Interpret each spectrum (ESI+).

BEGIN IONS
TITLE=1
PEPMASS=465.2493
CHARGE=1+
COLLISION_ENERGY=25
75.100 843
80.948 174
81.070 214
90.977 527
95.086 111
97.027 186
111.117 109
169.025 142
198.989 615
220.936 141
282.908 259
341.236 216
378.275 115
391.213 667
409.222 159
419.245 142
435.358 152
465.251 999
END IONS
By mass alone: 169.025 C6H5N2O4+, 111.117 C8H15+, 95.086 C7H11+, 81.070 C6H9+. Formula: undetermined. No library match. The spectrum may be mixed. RT 4.6 min.

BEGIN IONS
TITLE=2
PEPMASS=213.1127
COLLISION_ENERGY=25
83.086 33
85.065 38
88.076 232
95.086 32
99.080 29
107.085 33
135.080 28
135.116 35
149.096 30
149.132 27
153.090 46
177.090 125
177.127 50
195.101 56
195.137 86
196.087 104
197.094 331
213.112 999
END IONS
Ion C12H13N4+, likely [M+H]+ of C12H12N4; structure open. RT 4.7 min.

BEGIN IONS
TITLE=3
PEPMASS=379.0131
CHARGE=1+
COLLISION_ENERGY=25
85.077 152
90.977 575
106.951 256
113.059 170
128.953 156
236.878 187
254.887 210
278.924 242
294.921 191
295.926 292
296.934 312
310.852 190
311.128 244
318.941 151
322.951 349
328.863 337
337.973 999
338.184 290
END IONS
Reads as inorganic or metal-containing ion. Confidence 0.80. RT 4.6 min.

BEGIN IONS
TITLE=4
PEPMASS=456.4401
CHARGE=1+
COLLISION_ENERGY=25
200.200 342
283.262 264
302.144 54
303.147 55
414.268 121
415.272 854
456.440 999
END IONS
Tentative composition C28H58NO3+. This scan alone may not settle the call. The spectrum may be mixed. RT 4.7 min.

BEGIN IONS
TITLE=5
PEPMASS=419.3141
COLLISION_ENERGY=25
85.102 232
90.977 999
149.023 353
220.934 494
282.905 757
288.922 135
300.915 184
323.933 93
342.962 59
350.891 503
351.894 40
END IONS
The ion is C26H43O4+. Much of the strong signal is not assigned to this ion. The spectrum may be mixed. RT 4.8 min.

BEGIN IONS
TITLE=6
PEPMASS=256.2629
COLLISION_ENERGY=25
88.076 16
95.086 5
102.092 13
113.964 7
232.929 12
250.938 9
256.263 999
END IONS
Ion C16H34NO+, likely [M+H]+ of C16H33NO; structure open. This scan alone may not settle the call. Confidence 0.71. RT 4.7 min.
Peaks:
- m/z 256.263 C16H34NO+ precursor
- m/z 102.092 C5H12NO+
- m/z 95.086 C7H11+
- m/z 88.076 C4H10NO+
Structure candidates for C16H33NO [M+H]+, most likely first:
- 0.31 Palmitamide, CCCCCCCCCCCCCCCC(N)=O
- 0.06 N-tetradecylacetamide, CCCCCCCCCCCCCCNC(C)=O
- 0.03 4-Dodecylmorpholine, CCCCCCCCCCCCN1CCOCC1
- 0.60 none of these

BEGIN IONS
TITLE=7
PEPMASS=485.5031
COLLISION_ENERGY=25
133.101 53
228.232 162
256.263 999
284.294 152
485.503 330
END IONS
Tentative formulas, best first: C30H65N2O2+, score 0.73. The first would be C30H64N2O2 as [M+H]+. Under C30H65N2O2+: peaks explained: 256.263 C16H34NO+, 228.232 C14H30NO+, 133.101 C10H13+. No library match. RT 4.8 min.

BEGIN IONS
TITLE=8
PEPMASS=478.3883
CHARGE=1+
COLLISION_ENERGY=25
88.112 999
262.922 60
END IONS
Tentative composition C29H52NO4+. Confidence 0.88. RT 4.6 min.
Peaks:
- m/z 88.112 C5H14N+

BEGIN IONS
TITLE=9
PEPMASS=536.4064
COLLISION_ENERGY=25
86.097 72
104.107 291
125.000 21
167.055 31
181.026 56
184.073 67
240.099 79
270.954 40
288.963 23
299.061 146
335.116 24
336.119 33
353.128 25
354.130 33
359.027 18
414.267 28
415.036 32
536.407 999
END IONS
Tentatively the lipid LPC O-20:1 (C28H58NO6P, [M+H]+). Confidence 0.57. RT 4.7 min.
Peaks:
- m/z 536.407 C28H59NO6P+ precursor
- m/z 240.099 C8H19NO5P+
- m/z 184.073 C5H15NO4P+
- m/z 181.026 C5H10O5P+
- m/z 125.000 C2H6O4P+
- m/z 104.107 C5H14NO+
- m/z 86.097 C5H12N+

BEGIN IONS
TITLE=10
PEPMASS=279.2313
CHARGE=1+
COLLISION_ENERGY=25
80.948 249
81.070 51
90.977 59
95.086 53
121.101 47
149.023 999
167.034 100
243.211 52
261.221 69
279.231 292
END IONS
The ion is C18H31O2+. This scan alone may not settle the call. Much of the strong signal is not assigned to this ion. RT 4.6 min.

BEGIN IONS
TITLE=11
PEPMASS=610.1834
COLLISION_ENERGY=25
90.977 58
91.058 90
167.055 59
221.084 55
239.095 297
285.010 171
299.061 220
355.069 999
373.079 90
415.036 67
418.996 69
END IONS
Reads as siloxane background ion. Confidence 0.95. RT 4.7 min.

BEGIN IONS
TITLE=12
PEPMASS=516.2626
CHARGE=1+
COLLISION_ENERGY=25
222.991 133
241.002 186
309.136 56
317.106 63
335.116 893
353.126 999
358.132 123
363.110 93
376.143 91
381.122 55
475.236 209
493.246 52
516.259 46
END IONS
Tentative formulas, best first: C25H42NO8S+, score 0.21. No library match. RT 4.7 min.

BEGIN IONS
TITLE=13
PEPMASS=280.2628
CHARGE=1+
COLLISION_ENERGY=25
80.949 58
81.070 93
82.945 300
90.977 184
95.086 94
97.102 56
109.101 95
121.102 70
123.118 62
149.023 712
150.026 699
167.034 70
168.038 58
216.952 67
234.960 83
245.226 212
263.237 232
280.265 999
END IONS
The ion is C18H34NO+. This scan alone may not settle the call. RT 4.6 min.

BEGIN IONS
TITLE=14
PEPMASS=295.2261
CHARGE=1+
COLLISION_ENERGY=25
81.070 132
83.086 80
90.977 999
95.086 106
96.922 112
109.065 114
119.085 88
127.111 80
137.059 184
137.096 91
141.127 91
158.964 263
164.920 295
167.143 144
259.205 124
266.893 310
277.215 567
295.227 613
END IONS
Ion C18H31O3+, likely [M+H]+ of C18H30O3; structure open. RT 4.7 min.

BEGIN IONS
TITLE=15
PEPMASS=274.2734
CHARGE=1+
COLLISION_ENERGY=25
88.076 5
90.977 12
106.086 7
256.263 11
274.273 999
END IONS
The ion is C16H36NO2+. RT 4.7 min.

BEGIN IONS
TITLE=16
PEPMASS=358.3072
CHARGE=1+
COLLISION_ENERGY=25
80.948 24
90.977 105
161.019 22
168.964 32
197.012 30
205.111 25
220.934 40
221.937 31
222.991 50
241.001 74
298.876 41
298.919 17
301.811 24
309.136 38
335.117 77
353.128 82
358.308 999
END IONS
The ion is C22H41NNaO+. Another ion of the same compound would help confirm this. RT 4.7 min.

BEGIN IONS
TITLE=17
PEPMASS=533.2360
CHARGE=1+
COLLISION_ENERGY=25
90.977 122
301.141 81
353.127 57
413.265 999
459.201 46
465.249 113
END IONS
Formula: undetermined. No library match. The spectrum may be mixed. RT 4.6 min.

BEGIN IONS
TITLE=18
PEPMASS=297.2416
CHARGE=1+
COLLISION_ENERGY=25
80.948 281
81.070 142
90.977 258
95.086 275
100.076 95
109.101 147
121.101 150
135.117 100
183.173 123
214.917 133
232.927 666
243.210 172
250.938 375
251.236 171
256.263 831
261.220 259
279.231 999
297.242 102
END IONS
The ion is C18H33O3+. Much of the strong signal is not assigned to this ion. RT 4.7 min.

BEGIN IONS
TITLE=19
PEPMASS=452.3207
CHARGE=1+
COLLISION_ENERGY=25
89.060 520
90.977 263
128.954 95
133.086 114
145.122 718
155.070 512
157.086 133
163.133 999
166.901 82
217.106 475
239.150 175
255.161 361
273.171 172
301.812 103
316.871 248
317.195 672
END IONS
Likely Bis[2-(2-butoxyethoxy)ethyl] hexandioate, CCCCOCCOCCOC(=O)CCCCC(=O)OCCOCCOCCCC or a close isomer (C22H42O8, [M+NH4]+). Confidence 0.88. RT 4.6 min.
Peaks:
- m/z 239.150 C10H23O6+
- m/z 163.133 C8H19O3+
- m/z 157.086 C8H13O3+
- m/z 155.070 C8H11O3+
- m/z 145.122 C8H17O2+
- m/z 133.086 C6H13O3+
- m/z 89.060 C4H9O2+
Structure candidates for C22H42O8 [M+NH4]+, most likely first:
- 0.34 Bis[2-(2-butoxyethoxy)ethyl] hexandioate, CCCCOCCOCCOC(=O)CCCCC(=O)OCCOCCOCCCC
- 0.04 bis[2-(2-butoxyethoxy)ethyl] 2-propylpropanedioate, CCCCOCCOCCOC(=O)C(CCC)C(=O)OCCOCCOCCCC
- 0.04 bis[2-[2-(2-methylpropoxy)ethoxy]ethyl] hexanedioate, CC(C)COCCOCCOC(=O)CCCCC(=O)OCCOCCOCC(C)C
- 0.03 bis[2-(2-butoxyethoxy)ethyl] 3-methylpentanedioate, CCCCOCCOCCOC(=O)CC(C)CC(=O)OCCOCCOCCCC
- 0.55 none of these

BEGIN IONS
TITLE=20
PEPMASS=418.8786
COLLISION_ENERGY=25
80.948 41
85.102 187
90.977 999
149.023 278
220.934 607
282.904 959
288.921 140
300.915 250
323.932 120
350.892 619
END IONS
Reads as inorganic or metal-containing ion. Confidence 0.80. RT 4.8 min.

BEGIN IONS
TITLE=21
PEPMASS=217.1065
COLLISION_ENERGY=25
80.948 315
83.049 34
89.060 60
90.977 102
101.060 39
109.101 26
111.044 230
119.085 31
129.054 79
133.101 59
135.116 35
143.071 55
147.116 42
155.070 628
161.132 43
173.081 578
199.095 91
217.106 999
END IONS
Ion C10H17O5+, likely [M+H]+ of C10H16O5; structure open. Confidence 0.79. RT 4.7 min.
Peaks:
- m/z 217.106 C10H17O5+ precursor
- m/z 173.081 C8H13O4+ (C2H4O lost)
- m/z 155.070 C8H11O3+ (C2H6O2 lost)
- m/z 143.071 C7H11O3+ (C3H6O2 lost)
- m/z 129.054 C6H9O3+ (C4H8O2 lost)
- m/z 119.085 C9H11+ (CH6O5 lost)
- m/z 111.044 C6H7O2+
- m/z 109.101 C8H13+
- m/z 101.060 C5H9O2+
- m/z 89.060 C4H9O2+
- m/z 83.049 C5H7O+
Structure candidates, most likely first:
- 0.29 Lactone G (AA-DEG), O=C1CCCCC(=O)OCCOCCO1 as [M+H]+
- 0.05 bis(2-hydroxyethyl) hexanedioate, O=C(CCCCC(=O)OCCO)OCCO as [M+H-H2O]+
- 0.66 none of these

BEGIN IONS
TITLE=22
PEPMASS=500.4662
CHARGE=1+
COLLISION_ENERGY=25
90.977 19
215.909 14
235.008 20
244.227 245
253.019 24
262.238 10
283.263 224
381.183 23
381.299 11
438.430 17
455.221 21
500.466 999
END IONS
Tentative composition C30H62NO4+. This scan alone may not settle the call. Confidence 0.75. RT 4.6 min.
Peaks:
- m/z 500.466 C30H62NO4+ precursor
- m/z 438.430 C28H56NO2+ (C2H6O2 lost)
- m/z 283.263 C18H35O2+
- m/z 262.238 C14H32NO3+
- m/z 244.227 C14H30NO2+

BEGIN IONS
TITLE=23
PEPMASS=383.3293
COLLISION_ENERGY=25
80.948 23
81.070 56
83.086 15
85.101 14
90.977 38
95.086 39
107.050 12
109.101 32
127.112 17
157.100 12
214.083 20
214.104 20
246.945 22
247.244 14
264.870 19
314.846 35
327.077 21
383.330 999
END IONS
By mass alone: 127.112 C8H15O+, 109.101 C8H13+, 95.086 C7H11+, 85.101 C6H13+, 83.086 C6H11+, 81.070 C6H9+. Formula: undetermined. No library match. RT 4.8 min.

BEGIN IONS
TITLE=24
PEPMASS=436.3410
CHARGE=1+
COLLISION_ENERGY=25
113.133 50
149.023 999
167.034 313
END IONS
Ion C26H46NO4+, likely [M+NH4]+ of C26H42O4; structure open. Confidence 0.83. RT 4.6 min.
Peaks:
- m/z 167.034 C8H7O4+
- m/z 149.023 C8H5O3+
- m/z 113.133 C8H17+
Structure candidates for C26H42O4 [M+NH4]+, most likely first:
- 0.10 Dinonyl phthalate, CCCCCCCCCOC(=O)c1ccccc1C(=O)OCCCCCCCCC
- 0.03 dinonan-2-yl benzene-1,3-dicarboxylate, CCCCCCCC(C)OC(=O)c1cccc(C(=O)OC(C)CCCCCCC)c1
- 0.03 Di(2,6-dimethyl-4-heptyl) phthalate, CC(C)CC(CC(C)C)OC(=O)c1ccccc1C(=O)OC(CC(C)C)CC(C)C
- 0.84 none of these

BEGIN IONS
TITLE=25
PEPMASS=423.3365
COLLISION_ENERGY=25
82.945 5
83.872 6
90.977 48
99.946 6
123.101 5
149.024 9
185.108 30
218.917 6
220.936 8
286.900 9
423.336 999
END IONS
Tentative composition C28H43N2O+. This scan alone may not settle the call. RT 4.7 min.

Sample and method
Species: Homo sapiens
Acquired on: ABI Sciex 6600 TripleTOF
Sample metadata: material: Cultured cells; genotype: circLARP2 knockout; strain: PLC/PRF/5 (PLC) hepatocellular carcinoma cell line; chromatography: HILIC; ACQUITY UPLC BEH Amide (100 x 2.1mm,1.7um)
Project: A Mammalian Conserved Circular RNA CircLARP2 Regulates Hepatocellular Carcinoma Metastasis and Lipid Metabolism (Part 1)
